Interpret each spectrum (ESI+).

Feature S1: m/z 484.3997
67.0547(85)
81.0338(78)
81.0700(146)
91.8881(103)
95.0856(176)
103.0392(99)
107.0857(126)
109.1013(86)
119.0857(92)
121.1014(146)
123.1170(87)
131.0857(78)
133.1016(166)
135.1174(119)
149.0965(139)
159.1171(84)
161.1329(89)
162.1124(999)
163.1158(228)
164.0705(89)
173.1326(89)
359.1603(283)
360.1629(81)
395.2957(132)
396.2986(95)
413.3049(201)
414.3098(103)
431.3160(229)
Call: Ion formula probably C28H54NO5+. This spectrum alone may not be enough to confirm it. RT = 4.2 min.
Peak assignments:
- 173.1326: C13H17+
- 164.0705: C9H10NO2+
- 162.1124: C7H16NO3+
- 161.1329: C12H17+
- 159.1171: C12H15+
- 149.0965: C10H13O+
- 135.1174: C10H15+
- 133.1016: C10H13+
- 131.0857: C10H11+
- 123.1170: C9H15+
- 121.1014: C9H13+
- 119.0857: C9H11+
- 109.1013: C8H13+
- 107.0857: C8H11+
- 103.0392: C4H7O3+
- 95.0856: C7H11+
- 81.0700: C6H9+
- 81.0338: C5H5O+
- 67.0547: C5H7+

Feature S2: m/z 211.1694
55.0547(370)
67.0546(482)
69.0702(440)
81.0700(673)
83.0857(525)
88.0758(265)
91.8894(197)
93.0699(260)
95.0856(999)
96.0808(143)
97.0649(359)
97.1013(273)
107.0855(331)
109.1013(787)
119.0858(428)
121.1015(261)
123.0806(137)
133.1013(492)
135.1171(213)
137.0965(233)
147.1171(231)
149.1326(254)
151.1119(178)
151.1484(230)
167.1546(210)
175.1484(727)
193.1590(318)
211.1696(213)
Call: Neutral losses: H2O to 193.1590, 2 H2O to 175.1484, C2H4O2 to 151.1484. By mass alone: 167.1546 C10H19N2+, 151.1484 C11H19+, 151.1119 C10H15O+, 149.1326 C11H17+, 137.0965 C9H13O+, 135.1171 C10H15+, 123.0806 C8H11O+, 121.1015 C9H13+, 109.1013 C8H13+, 107.0855 C8H11+, 97.1013 C7H13+, 97.0649 C6H9O+, 95.0856 C7H11+, 93.0699 C7H9+, 83.0857 C6H11+, 81.0700 C6H9+, 69.0702 C5H9+, 67.0546 C5H7+, 55.0547 C4H7+. No formula scored well. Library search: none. RT = 4.2 min

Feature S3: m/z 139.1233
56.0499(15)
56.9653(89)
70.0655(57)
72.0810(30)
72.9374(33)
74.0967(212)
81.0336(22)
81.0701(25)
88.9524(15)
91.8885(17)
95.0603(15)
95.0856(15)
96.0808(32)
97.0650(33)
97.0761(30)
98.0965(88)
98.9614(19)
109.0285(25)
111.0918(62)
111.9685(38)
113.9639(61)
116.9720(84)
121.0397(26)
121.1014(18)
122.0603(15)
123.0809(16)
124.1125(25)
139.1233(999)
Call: Ion formula probably C8H15N2+. This spectrum alone may not be enough to confirm it. RT = 4.3 min.
Peak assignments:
- 139.1233: C8H15N2+ (precursor)
- 111.0918: C6H11N2+
- 98.0965: C6H12N+
- 97.0761: C5H9N2+
- 96.0808: C6H10N+
- 95.0856: C7H11+
- 95.0603: C5H7N2+
- 81.0701: C6H9+
- 74.0967: C4H12N+
- 72.0810: C4H10N+
- 70.0655: C4H8N+
- 56.0499: C3H6N+

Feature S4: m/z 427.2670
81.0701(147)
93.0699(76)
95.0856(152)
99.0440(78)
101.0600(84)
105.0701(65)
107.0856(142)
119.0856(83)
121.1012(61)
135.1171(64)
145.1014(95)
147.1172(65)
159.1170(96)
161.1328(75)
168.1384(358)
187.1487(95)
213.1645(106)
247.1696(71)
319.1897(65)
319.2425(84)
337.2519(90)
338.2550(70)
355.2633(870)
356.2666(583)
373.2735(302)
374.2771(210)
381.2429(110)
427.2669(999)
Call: By mass alone: 168.1384 C10H18NO+, 161.1328 C12H17+, 159.1170 C12H15+, 147.1172 C11H15+, 145.1014 C11H13+, 135.1171 C10H15+, 121.1012 C9H13+, 119.0856 C9H11+, 107.0856 C8H11+, 105.0701 C8H9+, 101.0600 C5H9O2+, 99.0440 C5H7O2+, 95.0856 C7H11+, 93.0699 C7H9+, 81.0701 C6H9+. No formula scored well. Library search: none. RT = 4.2 min

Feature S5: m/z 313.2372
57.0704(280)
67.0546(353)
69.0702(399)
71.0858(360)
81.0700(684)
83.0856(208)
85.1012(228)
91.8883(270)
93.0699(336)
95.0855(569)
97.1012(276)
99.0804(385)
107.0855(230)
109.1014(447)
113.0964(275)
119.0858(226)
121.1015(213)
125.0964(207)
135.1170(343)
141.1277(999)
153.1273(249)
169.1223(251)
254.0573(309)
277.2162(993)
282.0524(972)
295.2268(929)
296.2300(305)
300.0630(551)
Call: Ion C18H33O4+, likely [M+H]+ of C18H32O4; structure open. RT = 4.2 min.
Peak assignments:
- 295.2268: C18H31O3+
- 277.2162: C18H29O2+
- 169.1223: C10H17O2+
- 153.1273: C10H17O+
- 141.1277: C9H17O+
- 135.1170: C10H15+
- 125.0964: C8H13O+
- 121.1015: C9H13+
- 119.0858: C9H11+
- 113.0964: C7H13O+
- 109.1014: C8H13+
- 107.0855: C8H11+
- 99.0804: C6H11O+
- 97.1012: C7H13+
- 95.0855: C7H11+
- 93.0699: C7H9+
- 85.1012: C6H13+
- 83.0856: C6H11+
- 81.0700: C6H9+
- 71.0858: C5H11+
- 69.0702: C5H9+
- 67.0546: C5H7+
- 57.0704: C4H9+

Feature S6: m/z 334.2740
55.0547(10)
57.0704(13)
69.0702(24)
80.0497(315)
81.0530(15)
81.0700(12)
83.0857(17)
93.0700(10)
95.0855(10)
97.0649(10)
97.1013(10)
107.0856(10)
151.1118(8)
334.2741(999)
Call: [M]+ of C21H36NO2; probably 16-pyridin-1-ium-1-ylhexadecanoic acid, O=C(O)CCCCCCCCCCCCCCC[n+]1ccccc1 or a near isomer. RT = 4.2 min.
Peak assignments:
- 334.2741: C21H36NO2+ (precursor)
- 83.0857: C6H11+
- 80.0497: C5H6N+
- 69.0702: C5H9+
- 57.0704: C4H9+
Structure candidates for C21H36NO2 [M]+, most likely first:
- 16-pyridin-1-ium-1-ylhexadecanoic acid, O=C(O)CCCCCCCCCCCCCCC[n+]1ccccc1 73%
- something else 27%

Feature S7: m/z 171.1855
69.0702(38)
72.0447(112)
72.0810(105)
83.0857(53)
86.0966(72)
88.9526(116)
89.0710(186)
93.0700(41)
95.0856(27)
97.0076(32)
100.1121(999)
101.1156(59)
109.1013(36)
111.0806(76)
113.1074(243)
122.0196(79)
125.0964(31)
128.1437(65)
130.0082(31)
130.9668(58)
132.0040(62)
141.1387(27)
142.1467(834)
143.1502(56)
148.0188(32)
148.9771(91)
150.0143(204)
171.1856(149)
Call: Ion C10H23N2+, likely [M+H]+ of C10H22N2; structure open. RT = 4.3 min.
Peak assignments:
- 171.1856: C10H23N2+ (precursor)
- 128.1437: C8H18N+
- 113.1074: C6H13N2+
- 100.1121: C6H14N+
- 93.0700: C7H9+
- 86.0966: C5H12N+
- 83.0857: C6H11+
- 72.0810: C4H10N+
Structure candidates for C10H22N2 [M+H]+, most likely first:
- N,N,N',N'-tetraethylethene-1,2-diamine, CCN(C=CN(CC)CC)CC 15%
- something else 85%

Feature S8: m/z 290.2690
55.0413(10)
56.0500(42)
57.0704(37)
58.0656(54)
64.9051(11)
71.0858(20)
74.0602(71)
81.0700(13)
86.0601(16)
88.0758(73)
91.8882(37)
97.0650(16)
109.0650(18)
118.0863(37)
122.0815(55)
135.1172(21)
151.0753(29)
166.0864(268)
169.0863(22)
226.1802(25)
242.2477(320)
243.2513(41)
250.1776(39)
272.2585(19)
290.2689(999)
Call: Ion C16H36NO3+, likely [M+H]+ of C16H35NO3; structure open. Likely class: Organonitrogen compounds. RT = 4.3 min.
Peak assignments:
- 290.2689: C16H36NO3+ (precursor)
- 272.2585: C16H34NO2+
- 242.2477: C15H32NO+
- 135.1172: C10H15+
- 122.0815: C4H12NO3+
- 118.0863: C5H12NO2+
- 109.0650: C7H9O+
- 97.0650: C6H9O+
- 88.0758: C4H10NO+
- 86.0601: C4H8NO+
- 81.0700: C6H9+
- 74.0602: C3H8NO+
- 71.0858: C5H11+
- 58.0656: C3H8N+
- 57.0704: C4H9+
- 56.0500: C3H6N+
Structure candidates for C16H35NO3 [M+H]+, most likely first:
- N,N-bis(2-hydroxyethyl)dodecan-1-amine oxide, CCCCCCCCCCCC[N+]([O-])(CCO)CCO 49%
- something else 51%
